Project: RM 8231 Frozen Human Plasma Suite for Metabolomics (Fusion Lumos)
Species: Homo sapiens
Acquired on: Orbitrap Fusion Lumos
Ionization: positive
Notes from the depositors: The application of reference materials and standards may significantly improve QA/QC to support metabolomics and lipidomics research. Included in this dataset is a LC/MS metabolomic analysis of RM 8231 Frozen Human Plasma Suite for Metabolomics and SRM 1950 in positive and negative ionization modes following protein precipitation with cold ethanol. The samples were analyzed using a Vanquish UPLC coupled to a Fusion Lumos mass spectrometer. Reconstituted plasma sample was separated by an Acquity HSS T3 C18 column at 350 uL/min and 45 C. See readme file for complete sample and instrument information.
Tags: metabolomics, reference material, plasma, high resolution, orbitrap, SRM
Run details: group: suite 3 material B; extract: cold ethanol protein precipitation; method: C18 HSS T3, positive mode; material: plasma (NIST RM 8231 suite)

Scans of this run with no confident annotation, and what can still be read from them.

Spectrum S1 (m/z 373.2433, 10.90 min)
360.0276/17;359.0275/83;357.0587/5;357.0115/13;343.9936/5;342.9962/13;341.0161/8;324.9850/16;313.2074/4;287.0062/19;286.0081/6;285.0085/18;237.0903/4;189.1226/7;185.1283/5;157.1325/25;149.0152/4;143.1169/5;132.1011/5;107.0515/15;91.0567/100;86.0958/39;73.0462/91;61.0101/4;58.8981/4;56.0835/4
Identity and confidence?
Likely siloxane background ion.

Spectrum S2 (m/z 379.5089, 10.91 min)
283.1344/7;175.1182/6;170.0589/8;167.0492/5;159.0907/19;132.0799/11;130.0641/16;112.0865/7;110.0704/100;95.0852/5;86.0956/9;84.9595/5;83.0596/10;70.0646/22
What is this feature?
Small ions: 159.0907 C10H11N2+, 132.0799 C9H10N+, 130.0641 C9H8N+, 112.0865 C5H10N3+, 110.0704 C5H8N3+, 86.0956 C5H12N+, 83.0596 C4H7N2+, 70.0646 C4H8N+. Often a marker: 159.0907 (tryptophan immonium), 130.0641 (indole methylene), 110.0704 (histidine immonium); isomers are possible. Formula: undetermined. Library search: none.

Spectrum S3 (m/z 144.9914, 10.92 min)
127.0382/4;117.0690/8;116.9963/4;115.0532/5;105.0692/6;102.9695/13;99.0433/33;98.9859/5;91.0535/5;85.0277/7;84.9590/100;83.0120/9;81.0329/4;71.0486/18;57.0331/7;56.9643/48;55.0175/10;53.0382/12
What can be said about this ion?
Small ions: 83.0120 C4H3O2+. Formula: undetermined. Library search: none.

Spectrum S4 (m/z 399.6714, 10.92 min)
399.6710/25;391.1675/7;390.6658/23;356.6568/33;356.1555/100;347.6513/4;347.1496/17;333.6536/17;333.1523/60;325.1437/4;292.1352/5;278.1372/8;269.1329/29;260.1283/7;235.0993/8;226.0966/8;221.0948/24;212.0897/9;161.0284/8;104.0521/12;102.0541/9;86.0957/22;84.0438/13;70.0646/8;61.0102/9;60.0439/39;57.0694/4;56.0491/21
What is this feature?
Small ions: 102.0541 C4H8NO2+, 86.0957 C5H12N+, 84.0438 C4H6NO+, 70.0646 C4H8N+, 60.0439 C2H6NO+, 56.0491 C3H6N+. Often a marker: 86.0957 (leucine or isoleucine immonium); isomers are possible. Formula: undetermined. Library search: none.

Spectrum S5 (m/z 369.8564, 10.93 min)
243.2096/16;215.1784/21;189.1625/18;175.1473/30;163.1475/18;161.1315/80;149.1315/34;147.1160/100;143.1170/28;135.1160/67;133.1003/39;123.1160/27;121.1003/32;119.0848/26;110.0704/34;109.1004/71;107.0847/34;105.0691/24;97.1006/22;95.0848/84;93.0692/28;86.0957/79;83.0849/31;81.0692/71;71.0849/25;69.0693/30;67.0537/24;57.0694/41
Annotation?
Small ions: 161.1315 C12H17+, 149.1315 C11H17+, 147.1160 C11H15+, 143.1170 C7H15N2O+, 135.1160 C10H15+, 133.1003 C10H13+, 123.1160 C9H15+, 121.1003 C9H13+, 119.0848 C9H11+, 110.0704 C5H8N3+, 109.1004 C8H13+, 107.0847 C8H11+, 105.0691 C8H9+, 97.1006 C7H13+, 95.0848 C7H11+, 93.0692 C7H9+, 86.0957 C5H12N+, 83.0849 C6H11+, 81.0692 C6H9+, 71.0849 C5H11+, 69.0693 C5H9+, 67.0537 C5H7+, 57.0694 C4H9+. Often a marker: 110.0704 (histidine immonium), 86.0957 (leucine or isoleucine immonium); isomers are possible. Formula: undetermined. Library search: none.

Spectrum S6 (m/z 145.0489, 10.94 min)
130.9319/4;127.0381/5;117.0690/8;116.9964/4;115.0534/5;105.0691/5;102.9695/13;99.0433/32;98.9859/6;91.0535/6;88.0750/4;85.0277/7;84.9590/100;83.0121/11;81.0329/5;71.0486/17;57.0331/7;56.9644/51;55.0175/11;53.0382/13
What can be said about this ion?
The ion is C6H9O4+. Much of the strong signal is not assigned to this ion.

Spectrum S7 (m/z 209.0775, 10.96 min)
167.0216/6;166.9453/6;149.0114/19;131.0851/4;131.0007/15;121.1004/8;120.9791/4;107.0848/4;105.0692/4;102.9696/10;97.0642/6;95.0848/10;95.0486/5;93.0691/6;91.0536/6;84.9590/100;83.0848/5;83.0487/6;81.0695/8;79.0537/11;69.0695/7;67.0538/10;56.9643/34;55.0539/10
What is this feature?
The ion is C9H14NaO4+. Another ion of the same compound would help confirm this. Much of the strong signal is not assigned to this ion.

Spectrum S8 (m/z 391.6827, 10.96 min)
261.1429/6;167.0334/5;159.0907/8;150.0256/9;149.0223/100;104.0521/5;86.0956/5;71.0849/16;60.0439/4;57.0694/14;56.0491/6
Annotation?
Small ions: 159.0907 C10H11N2+, 71.0849 C5H11+, 57.0694 C4H9+, 56.0491 C3H6N+. Formula: undetermined. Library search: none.

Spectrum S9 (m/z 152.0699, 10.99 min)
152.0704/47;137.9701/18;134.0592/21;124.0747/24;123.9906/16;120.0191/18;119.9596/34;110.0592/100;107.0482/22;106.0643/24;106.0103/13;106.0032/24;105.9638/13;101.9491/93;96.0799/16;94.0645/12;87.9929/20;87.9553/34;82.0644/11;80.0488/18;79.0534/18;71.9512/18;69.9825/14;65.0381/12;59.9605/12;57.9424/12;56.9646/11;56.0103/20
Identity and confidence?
Precursor loses CO to 124.0747, C2H2O to 110.0592, CH3NO to 107.0482, CH2O2 to 106.0643. Small ions: 124.0747 C7H10NO+, 110.0592 C6H8NO+, 107.0482 C7H7O+, 106.0643 C7H8N+, 96.0799 C6H10N+, 94.0645 C6H8N+, 82.0644 C5H8N+, 80.0488 C5H6N+, 79.0534 C6H7+, 65.0381 C5H5+. Formula: undetermined. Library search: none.

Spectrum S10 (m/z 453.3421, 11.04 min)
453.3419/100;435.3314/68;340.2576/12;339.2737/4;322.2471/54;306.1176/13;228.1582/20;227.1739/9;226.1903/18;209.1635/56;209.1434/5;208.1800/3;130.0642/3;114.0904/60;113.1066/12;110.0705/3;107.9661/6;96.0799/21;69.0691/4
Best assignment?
The ion is C24H45N4O4+.
Fragment ions: 453.3419 = C24H45N4O4+ precursor | 340.2576 = C18H34N3O3+ | 339.2737 = C18H35N4O2+ | 322.2471 = C18H32N3O2+ | 228.1582 = C12H22NO3+ | 227.1739 = C12H23N2O2+ | 226.1903 = C12H24N3O+ | 209.1635 = C12H21N2O+ | 208.1800 = C12H22N3+ | 130.0642 = C9H8N+ | 114.0904 = C6H12NO+ | 113.1066 = C6H13N2+ | 110.0705 = C5H8N3+ | 96.0799 = C6H10N+ | 69.0691 = C5H9+

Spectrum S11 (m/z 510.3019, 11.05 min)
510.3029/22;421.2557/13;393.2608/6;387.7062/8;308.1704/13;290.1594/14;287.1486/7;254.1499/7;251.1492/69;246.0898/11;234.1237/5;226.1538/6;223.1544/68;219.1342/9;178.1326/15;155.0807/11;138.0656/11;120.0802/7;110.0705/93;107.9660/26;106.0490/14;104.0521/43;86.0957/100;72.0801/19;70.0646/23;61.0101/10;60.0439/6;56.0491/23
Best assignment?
Ion C23H40N7O6+, likely [M+H]+ of C23H39N7O6; structure open.
Fragment ions: 510.3029 = C23H40N7O6+ precursor | 421.2557 = C23H31N7O+• | 308.1704 = C14H22N5O3+ | 290.1594 = C14H20N5O2+ | 287.1486 = C15H19N4O2+ | 251.1492 = C12H19N4O2+ | 246.0898 = C17H12NO+ | 226.1538 = C11H20N3O2+ | 223.1544 = C11H19N4O+ | 219.1342 = C10H15N6+ | 178.1326 = C10H16N3+ | 155.0807 = C7H11N2O2+ | 138.0656 = C6H8N3O+ | 120.0802 = C8H10N+ | 110.0705 = C5H8N3+ | 106.0490 = C3H8NO3+ | 86.0957 = C5H12N+ | 72.0801 = C4H10N+ | 70.0646 = C4H8N+ | 60.0439 = C2H6NO+ | 56.0491 = C3H6N+
Candidates for C23H39N7O6 [M+H]+, with the chance of each: CC(C)CC(NC(=O)CNC(=O)C(CC(C)C)NC(=O)C(N)Cc1cnc[nH]1)C(=O)NC(C)C(=O)O, p=0.10 | something else, p=0.90

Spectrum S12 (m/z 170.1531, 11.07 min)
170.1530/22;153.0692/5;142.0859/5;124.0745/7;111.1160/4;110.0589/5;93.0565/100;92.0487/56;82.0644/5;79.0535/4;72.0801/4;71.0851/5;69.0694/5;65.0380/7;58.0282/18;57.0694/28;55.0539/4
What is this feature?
Ion C10H20NO+, likely [M+H]+ of C10H19NO; structure open.

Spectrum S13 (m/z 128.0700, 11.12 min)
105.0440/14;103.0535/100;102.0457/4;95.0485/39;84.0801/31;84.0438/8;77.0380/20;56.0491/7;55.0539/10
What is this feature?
The ion is C6H10NO2+. Much of the strong signal is not assigned to this ion.

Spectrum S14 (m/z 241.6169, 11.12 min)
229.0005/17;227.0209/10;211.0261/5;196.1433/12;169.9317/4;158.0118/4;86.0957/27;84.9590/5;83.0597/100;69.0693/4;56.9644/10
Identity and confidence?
Formula: undetermined. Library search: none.

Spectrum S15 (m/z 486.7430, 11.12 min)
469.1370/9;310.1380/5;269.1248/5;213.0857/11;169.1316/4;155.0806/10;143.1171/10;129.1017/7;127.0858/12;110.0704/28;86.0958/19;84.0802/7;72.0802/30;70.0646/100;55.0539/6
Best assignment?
Small ions: 155.0806 C7H11N2O2+, 143.1171 C7H15N2O+, 129.1017 C6H13N2O+, 127.0858 C6H11N2O+, 110.0704 C5H8N3+, 86.0958 C5H12N+, 84.0802 C5H10N+, 72.0802 C4H10N+, 70.0646 C4H8N+, 55.0539 C4H7+. Often a marker: 110.0704 (histidine immonium), 86.0958 (leucine or isoleucine immonium), 70.0646 (proline immonium); isomers are possible. Formula: undetermined. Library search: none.

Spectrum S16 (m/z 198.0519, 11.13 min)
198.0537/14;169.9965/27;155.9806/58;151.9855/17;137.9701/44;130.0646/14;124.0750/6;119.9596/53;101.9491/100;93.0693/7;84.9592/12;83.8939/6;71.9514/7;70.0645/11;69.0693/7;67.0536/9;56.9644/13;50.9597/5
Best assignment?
Likely metal adduct ion.

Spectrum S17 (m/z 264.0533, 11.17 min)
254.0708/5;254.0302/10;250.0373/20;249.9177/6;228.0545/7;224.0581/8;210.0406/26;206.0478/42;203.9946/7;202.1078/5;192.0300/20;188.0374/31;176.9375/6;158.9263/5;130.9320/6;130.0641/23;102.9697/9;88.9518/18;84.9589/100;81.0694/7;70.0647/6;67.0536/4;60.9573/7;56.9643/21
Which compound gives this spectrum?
Small ions: 130.0641 C9H8N+, 81.0694 C6H9+, 70.0647 C4H8N+. Often a marker: 130.0641 (indole methylene); isomers are possible. Formula: undetermined. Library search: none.

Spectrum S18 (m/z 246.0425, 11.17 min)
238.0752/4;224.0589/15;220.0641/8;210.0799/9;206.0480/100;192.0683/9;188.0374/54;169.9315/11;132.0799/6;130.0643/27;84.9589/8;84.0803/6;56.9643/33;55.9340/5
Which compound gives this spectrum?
Likely calcium adduct ion: CaC11H12NO3+.

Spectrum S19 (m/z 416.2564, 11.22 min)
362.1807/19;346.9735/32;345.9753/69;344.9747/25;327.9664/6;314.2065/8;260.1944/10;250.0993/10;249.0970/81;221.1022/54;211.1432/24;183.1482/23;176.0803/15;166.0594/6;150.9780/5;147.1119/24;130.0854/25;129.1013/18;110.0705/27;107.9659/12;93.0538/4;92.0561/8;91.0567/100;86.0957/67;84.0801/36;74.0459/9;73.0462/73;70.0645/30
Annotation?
Small ions: 166.0594 C7H8N3O2+, 147.1119 C6H15N2O2+, 130.0854 C6H12NO2+, 129.1013 C6H13N2O+, 110.0705 C5H8N3+, 86.0957 C5H12N+, 84.0801 C5H10N+, 70.0645 C4H8N+. Often a marker: 110.0705 (histidine immonium), 86.0957 (leucine or isoleucine immonium), 84.0801 (lysine or pipecolate immonium); isomers are possible. Formula: undetermined. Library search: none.
